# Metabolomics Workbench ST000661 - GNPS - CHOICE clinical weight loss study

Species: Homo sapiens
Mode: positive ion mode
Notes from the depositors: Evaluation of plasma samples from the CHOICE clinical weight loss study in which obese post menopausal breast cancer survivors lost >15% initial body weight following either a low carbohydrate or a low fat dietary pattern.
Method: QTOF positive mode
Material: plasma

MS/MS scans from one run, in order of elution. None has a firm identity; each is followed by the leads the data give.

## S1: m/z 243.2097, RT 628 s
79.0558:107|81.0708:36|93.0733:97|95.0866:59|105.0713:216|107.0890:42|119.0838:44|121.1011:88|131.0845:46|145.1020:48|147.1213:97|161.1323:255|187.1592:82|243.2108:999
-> Best ion formula, uncertain: C18H27+. This scan alone may not settle the call.

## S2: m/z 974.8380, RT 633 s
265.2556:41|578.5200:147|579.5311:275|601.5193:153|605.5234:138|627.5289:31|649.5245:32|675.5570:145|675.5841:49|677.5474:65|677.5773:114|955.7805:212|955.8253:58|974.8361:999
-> Best ion formula, uncertain: C60H112NO8+.

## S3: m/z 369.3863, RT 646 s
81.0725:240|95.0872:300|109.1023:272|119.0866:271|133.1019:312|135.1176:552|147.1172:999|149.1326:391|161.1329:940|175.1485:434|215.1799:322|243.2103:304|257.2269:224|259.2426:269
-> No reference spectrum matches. Formula: undetermined. Small ions: 161.1329 C12H17+, 149.1326 C11H17+, 147.1172 C11H15+, 135.1176 C10H15+, 133.1019 C10H13+, 119.0866 C9H11+.

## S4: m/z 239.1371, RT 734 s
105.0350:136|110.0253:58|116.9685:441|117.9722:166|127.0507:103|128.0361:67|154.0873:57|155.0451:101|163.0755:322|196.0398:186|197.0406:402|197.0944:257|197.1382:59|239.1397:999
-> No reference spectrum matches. Formula: undetermined. Small ions: 155.0451 C6H7N2O3+.
